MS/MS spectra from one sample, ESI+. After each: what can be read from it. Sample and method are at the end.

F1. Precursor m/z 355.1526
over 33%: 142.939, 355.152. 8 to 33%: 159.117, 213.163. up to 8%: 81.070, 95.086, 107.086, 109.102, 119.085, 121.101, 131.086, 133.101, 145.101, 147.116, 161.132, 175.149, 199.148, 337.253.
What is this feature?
Small ions: 161.132 C12H17+, 159.117 C12H15+, 145.101 C11H13+, 133.101 C10H13+, 131.086 C10H11+, 121.101 C9H13+, 109.102 C8H13+, 107.086 C8H11+, 95.086 C7H11+, 81.070 C6H9+. It comes off at 369 s.

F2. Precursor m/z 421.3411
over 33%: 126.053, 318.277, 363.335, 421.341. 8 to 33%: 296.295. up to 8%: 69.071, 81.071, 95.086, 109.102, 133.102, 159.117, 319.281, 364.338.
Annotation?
[M+Na]+ of C23H46N2O3; probably pendecamaine, CCCCCCCCCCCCCCCC(=O)NCCC[N+](C)(C)CC(=O)[O-] or a near isomer. Estimated probability 0.77. It comes off at 371 s.
Structure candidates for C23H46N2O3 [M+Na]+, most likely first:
0.77 pendecamaine, CCCCCCCCCCCCCCCC(=O)NCCC[N+](C)(C)CC(=O)[O-]
0.23 not listed
Fragment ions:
69.071 C5H9+
81.071 C6H9+
95.086 C7H11+
109.102 C8H13+
126.053 C4H9NNaO2+
133.102 C10H13+
159.117 C12H15+
296.295 C19H38NO+
318.277 C19H37NNaO+
363.335 C21H44N2NaO+ (C2H2O2 lost)
421.341 C23H46N2NaO3+ precursor

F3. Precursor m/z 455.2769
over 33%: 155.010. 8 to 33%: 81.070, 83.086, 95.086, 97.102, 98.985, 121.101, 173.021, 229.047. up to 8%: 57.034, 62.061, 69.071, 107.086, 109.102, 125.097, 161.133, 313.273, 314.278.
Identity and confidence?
Tentatively the lipid LPG O-15:1 (C21H43O8P, [M+H]+). Estimated probability 0.68. It comes off at 376 s.
Fragment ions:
57.034 C3H5O+
69.071 C5H9+
81.070 C6H9+
83.086 C6H11+
95.086 C7H11+
97.102 C7H13+
98.985 H4O4P+
107.086 C8H11+
109.102 C8H13+
121.101 C9H13+
125.097 C8H13O+
155.010 C3H8O5P+
161.133 C12H17+
173.021 C3H10O6P+
229.047 C6H14O7P+

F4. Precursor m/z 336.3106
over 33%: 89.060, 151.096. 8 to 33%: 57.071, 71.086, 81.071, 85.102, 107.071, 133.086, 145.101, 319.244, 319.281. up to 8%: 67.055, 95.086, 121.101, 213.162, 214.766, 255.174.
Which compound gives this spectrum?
[M+NH4]+ of C18H38O4; probably Triethylene Glycol Monododecyl Ether, CCCCCCCCCCCCOCCOCCOCCO or a near isomer. Likely class: Organooxygen compounds. Estimated probability 0.77. It comes off at 384 s.
Structure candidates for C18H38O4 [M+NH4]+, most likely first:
0.77 Triethylene Glycol Monododecyl Ether, CCCCCCCCCCCCOCCOCCOCCO
0.03 2-[2-[2-(10-methylundecoxy)ethoxy]ethoxy]ethanol, CC(C)CCCCCCCCCOCCOCCOCCO
0.20 not listed
Fragment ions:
57.071 C4H9+
67.055 C5H7+
71.086 C5H11+
81.071 C6H9+
85.102 C6H13+
95.086 C7H11+
107.071 C4H11O3+
121.101 C9H13+
151.096 C6H15O4+

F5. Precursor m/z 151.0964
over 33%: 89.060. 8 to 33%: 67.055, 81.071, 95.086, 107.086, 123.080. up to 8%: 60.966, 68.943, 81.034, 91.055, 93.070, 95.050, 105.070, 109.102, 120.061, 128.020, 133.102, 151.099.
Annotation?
Likely Triethylene glycol, OCCOCCOCCO (C6H14O4, [M+H]+). Likely class: Organooxygen compounds. Estimated probability 0.79. It comes off at 384 s.
Structure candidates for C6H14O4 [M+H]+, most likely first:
0.79 Triethylene glycol, OCCOCCOCCO
0.21 not listed
Fragment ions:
67.055 C5H7+ (CH8O4 lost)
81.034 C5H5O+ (CH10O3 lost)
89.060 C4H9O2+ from *CCOCCO

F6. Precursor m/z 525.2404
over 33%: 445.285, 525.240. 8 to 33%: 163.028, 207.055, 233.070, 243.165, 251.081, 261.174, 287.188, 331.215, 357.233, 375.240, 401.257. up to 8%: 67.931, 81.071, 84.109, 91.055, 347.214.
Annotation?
Neutral losses: SO3 to 445.285. Small ions: 91.055 C7H7+. It comes off at 391 s.

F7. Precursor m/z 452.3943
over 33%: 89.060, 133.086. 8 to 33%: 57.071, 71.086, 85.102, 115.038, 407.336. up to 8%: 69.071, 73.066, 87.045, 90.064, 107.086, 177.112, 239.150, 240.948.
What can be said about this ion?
Tentatively CCCCCCCCCCCCCCOCCOCCOCCOCCOCCO or a related isomer (C24H50O6, [M+NH4]+). Likely class: Organooxygen compounds. Estimated probability 0.68. It comes off at 392 s.
Structure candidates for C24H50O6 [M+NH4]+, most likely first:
0.68 CCCCCCCCCCCCCCOCCOCCOCCOCCOCCO
0.32 not listed
Fragment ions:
57.071 C4H9+
69.071 C5H9+
71.086 C5H11+
73.066 C4H9O+
85.102 C6H13+
87.045 C4H7O2+
107.086 C8H11+
239.150 C10H23O6+

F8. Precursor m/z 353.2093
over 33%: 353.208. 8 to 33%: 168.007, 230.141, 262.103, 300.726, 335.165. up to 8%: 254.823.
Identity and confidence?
Ion formula probably C21H30NaO3+. A better scan would help confirm this. It comes off at 399 s.

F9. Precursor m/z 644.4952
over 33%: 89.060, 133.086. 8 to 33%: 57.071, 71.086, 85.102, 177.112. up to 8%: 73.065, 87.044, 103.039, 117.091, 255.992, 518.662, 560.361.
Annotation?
Tentatively CCCCCCCCCCCCOCCOCCOCCOCCOCCOCCOCCOCCOCCOCCO or a related isomer (C32H66O11, [M+NH4]+). Likely class: Organooxygen compounds. Estimated probability 0.53. It comes off at 399 s.
Structure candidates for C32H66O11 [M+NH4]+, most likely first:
0.53 CCCCCCCCCCCCOCCOCCOCCOCCOCCOCCOCCOCCOCCOCCO
0.47 not listed
Fragment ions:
57.071 C4H9+
71.086 C5H11+
73.065 C4H9O+
85.102 C6H13+
87.044 C4H7O2+
89.060 C4H9O2+
103.039 C4H7O3+
117.091 C6H13O2+
133.086 C6H13O3+
177.112 C8H17O4+

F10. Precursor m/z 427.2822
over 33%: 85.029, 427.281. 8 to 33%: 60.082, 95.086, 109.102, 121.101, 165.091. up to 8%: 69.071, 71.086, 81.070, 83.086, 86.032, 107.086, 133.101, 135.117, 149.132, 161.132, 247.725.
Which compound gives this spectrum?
Ion formula probably C25H40NaO4+. A better scan would help confirm this. Estimated probability 0.69. It comes off at 408 s.
Fragment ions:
69.071 C5H9+
71.086 C5H11+
81.070 C6H9+
83.086 C6H11+
85.029 C4H5O2+
95.086 C7H11+
107.086 C8H11+
109.102 C8H13+
121.101 C9H13+
133.101 C10H13+
135.117 C10H15+
149.132 C11H17+
161.132 C12H17+
165.091 C10H13O2+
427.281 C25H40NaO4+ precursor

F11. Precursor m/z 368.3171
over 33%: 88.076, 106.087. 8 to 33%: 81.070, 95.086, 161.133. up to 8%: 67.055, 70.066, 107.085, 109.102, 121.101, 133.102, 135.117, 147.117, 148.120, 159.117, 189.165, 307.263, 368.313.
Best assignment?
Tentatively the lipid FA 18:2 amide of diethanolamine (C22H41NO3, [M+H]+). Estimated probability 0.67. It comes off at 409 s.
Fragment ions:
67.055 C5H7+
70.066 C4H8N+
81.070 C6H9+
88.076 C4H10NO+
95.086 C7H11+
106.087 C4H12NO2+
107.085 C8H11+
109.102 C8H13+
121.101 C9H13+
133.102 C10H13+
135.117 C10H15+
147.117 C11H15+
159.117 C12H15+
161.133 C12H17+
189.165 C14H21+
368.313 C22H42NO3+ precursor

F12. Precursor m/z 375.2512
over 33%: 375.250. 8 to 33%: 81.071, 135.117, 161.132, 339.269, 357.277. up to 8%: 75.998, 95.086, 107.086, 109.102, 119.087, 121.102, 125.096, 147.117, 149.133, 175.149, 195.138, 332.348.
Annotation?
Small ions: 161.132 C12H17+, 149.133 C11H17+, 147.117 C11H15+, 135.117 C10H15+, 121.102 C9H13+, 109.102 C8H13+, 107.086 C8H11+, 95.086 C7H11+, 81.071 C6H9+. It comes off at 410 s.

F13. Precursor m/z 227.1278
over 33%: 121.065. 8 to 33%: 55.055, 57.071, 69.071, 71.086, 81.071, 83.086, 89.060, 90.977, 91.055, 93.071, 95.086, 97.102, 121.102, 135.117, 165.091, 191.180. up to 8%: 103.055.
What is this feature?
Ion C12H19O4+, likely [M+H]+ of C12H18O4; structure open. Estimated probability 0.77. It comes off at 415 s.
Structure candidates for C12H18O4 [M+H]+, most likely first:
0.47 2-[2-(2-phenoxyethoxy)ethoxy]ethanol, OCCOCCOCCOc1ccccc1
0.53 not listed
Fragment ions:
55.055 C4H7+
57.071 C4H9+
69.071 C5H9+
71.086 C5H11+
81.071 C6H9+
83.086 C6H11+
89.060 C4H9O2+
91.055 C7H7+
93.071 C7H9+
95.086 C7H11+
97.102 C7H13+
103.055 C8H7+
121.065 C8H9O+
121.102 C9H13+
135.117 C10H15+ (C2H4O4 lost)
165.091 C10H13O2+ (C2H6O2 lost)

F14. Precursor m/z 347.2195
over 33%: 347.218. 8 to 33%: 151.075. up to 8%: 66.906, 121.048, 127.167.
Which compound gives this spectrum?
Ion formula probably C19H32NaO4+. This ion alone may not settle the call. Estimated probability 0.66. It comes off at 418 s.
Fragment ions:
151.075 C9H11O2+
347.218 C19H32NaO4+ precursor

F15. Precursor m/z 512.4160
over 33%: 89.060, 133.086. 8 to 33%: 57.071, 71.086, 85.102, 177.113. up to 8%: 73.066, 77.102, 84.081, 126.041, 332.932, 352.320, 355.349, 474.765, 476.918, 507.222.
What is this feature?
Tentatively Dodecylheptaglycol, CCCCCCCCCCCCOCCOCCOCCOCCOCCOCCOCCO or a related isomer (C26H54O8, [M+NH4]+). Likely class: Organooxygen compounds. Estimated probability 0.52. It comes off at 426 s.
Structure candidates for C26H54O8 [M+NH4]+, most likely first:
0.36 Dodecylheptaglycol, CCCCCCCCCCCCOCCOCCOCCOCCOCCOCCOCCO
0.64 not listed
Fragment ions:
57.071 C4H9+
71.086 C5H11+
73.066 C4H9O+
85.102 C6H13+
89.060 C4H9O2+
133.086 C6H13O3+
177.113 C8H17O4+

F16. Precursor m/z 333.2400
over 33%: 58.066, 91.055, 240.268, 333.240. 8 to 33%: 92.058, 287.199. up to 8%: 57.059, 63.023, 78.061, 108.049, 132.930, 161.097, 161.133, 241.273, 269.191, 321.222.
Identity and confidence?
Neutral losses: C2H6O to 287.199. Small ions: 91.055 C7H7+. It comes off at 429 s.

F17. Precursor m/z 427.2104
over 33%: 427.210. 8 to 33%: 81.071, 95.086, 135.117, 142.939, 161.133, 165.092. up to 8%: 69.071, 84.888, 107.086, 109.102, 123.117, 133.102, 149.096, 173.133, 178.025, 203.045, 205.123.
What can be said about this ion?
Small ions: 173.133 C13H17+, 165.092 C10H13O2+, 161.133 C12H17+, 133.102 C10H13+, 123.117 C9H15+, 109.102 C8H13+, 107.086 C8H11+, 95.086 C7H11+, 69.071 C5H9+. It comes off at 433 s.

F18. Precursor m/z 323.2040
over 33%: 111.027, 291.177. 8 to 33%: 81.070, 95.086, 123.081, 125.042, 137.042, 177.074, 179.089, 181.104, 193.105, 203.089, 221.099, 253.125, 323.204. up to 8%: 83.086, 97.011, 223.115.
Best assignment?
Ion formula probably C19H31O2S+. Estimated probability 0.53. It comes off at 434 s.
Fragment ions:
81.070 C6H9+
83.086 C6H11+
95.086 C7H11+
97.011 C5H5S+
111.027 C6H7S+
123.081 C8H11O+
125.042 C7H9S+
137.042 C8H9S+
177.074 C11H13S+
179.089 C11H15S+
181.104 C11H17S+
193.105 C12H17S+
221.099 C13H17OS+
223.115 C13H19OS+
323.204 C19H31O2S+ precursor

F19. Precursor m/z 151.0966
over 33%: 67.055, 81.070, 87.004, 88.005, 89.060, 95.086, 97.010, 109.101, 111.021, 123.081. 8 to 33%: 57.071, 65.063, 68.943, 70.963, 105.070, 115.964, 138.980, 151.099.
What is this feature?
The ion is C6H15O4+. It comes off at 436 s.

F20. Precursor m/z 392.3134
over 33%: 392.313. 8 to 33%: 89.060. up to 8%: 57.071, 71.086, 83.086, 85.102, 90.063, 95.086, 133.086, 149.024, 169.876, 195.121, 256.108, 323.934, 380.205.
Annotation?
Likely the lipid FA 18:1 amide of diethanolamine (C22H43NO3, [M+Na]+). This ion alone may not settle the call. Estimated probability 0.85. It comes off at 437 s.
Fragment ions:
57.071 C4H9+
71.086 C5H11+
83.086 C6H11+
85.102 C6H13+
95.086 C7H11+
392.313 C22H43NNaO3+ precursor

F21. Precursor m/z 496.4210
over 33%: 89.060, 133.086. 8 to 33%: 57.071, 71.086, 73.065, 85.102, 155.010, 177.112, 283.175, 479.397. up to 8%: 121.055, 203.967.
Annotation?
Tentatively 3,6,9,12,15,18-Hexaoxadotriacontan-1-ol, CCCCCCCCCCCCCCOCCOCCOCCOCCOCCOCCO or a related isomer (C26H54O7, [M+NH4]+). Likely class: Organooxygen compounds. Estimated probability 0.53. It comes off at 445 s.
Structure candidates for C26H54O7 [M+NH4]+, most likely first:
0.47 3,6,9,12,15,18-Hexaoxadotriacontan-1-ol, CCCCCCCCCCCCCCOCCOCCOCCOCCOCCOCCO
0.53 not listed
Fragment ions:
57.071 C4H9+
71.086 C5H11+
73.065 C4H9O+
85.102 C6H13+
283.175 C12H27O7+

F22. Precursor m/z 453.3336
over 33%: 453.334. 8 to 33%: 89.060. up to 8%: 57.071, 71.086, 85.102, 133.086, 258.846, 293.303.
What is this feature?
Ion formula probably C28H46NaO3+. This ion alone may not settle the call. Estimated probability 0.85. It comes off at 447 s.
Fragment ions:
57.071 C4H9+
71.086 C5H11+
85.102 C6H13+
453.334 C28H46NaO3+ precursor

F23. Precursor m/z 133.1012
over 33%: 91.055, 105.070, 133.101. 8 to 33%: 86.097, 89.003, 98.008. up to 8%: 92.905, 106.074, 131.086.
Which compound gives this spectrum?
Ion C10H13+, likely [M+H-H2O]+ of C10H14O; structure open. A better scan would help confirm this. Estimated probability 0.89. It comes off at 449 s.
Structure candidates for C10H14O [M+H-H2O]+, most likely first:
0.12 4-tert-Butylphenol, CC(C)(C)c1ccc(O)cc1
0.04 p-Cymen-8-ol, Cc1ccc(C(C)(C)O)cc1
0.03 Cuminyl alcohol, CC(C)c1ccc(CO)cc1
0.81 not listed
Fragment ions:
91.055 C7H7+ (C3H6 lost)
105.070 C8H9+ (C2H4 lost)
133.101 C10H13+ precursor

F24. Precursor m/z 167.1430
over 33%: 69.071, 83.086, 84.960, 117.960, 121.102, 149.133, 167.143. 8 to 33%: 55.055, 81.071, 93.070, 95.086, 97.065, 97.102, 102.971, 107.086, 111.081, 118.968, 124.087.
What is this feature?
The ion is C11H19O+. Estimated probability 1.00. It comes off at 450 s.
Fragment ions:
55.055 C4H7+
69.071 C5H9+ (C6H10O lost)
81.071 C6H9+ (C5H10O lost)
83.086 C6H11+ (C5H8O lost)
93.070 C7H9+ (C4H10O lost)
95.086 C7H11+ (C4H8O lost)
97.065 C6H9O+ (C5H10 lost)
97.102 C7H13+ (C4H6O lost)
107.086 C8H11+ (C3H8O lost)
111.081 C7H11O+ (C4H8 lost)
121.102 C9H13+ (C2H6O lost)
149.133 C11H17+ (H2O lost)
167.143 C11H19O+ precursor

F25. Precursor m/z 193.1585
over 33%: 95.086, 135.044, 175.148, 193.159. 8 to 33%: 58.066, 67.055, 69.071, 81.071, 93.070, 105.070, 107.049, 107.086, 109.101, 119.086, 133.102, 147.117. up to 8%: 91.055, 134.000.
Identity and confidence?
Ion C13H21O+, likely [M+H]+ of C13H20O; structure open. Estimated probability 0.79. It comes off at 451 s.
Fragment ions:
67.055 C5H7+
69.071 C5H9+
81.071 C6H9+
91.055 C7H7+
93.070 C7H9+
95.086 C7H11+ (C6H10O lost)
105.070 C8H9+ (C5H12O lost)
107.049 C7H7O+ (C6H14 lost)
107.086 C8H11+ (C5H10O lost)
109.101 C8H13+ (C5H8O lost)
119.086 C9H11+ (C4H10O lost)
133.102 C10H13+ (C3H8O lost)
147.117 C11H15+ (C2H6O lost)
175.148 C13H19+ (H2O lost)
193.159 C13H21O+ precursor

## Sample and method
Organism or sample type: Rattus norvegicus
Acquired on: Q Exactive
Study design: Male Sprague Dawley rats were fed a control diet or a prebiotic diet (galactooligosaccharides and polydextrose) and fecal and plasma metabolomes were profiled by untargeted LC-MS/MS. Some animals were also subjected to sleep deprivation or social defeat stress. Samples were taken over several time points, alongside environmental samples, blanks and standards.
Run details: strain: Sprague Dawley; latitude and longitude as deposited: 42.06 N, 87.67 W; treatment: control diet; method: C18 reverse phase, positive mode, Q Exactive; extract: methanol-water methanol-water (1:1); material: feces; time: time point 2
Title: ONR Primary - Stool and Plasma
Tags: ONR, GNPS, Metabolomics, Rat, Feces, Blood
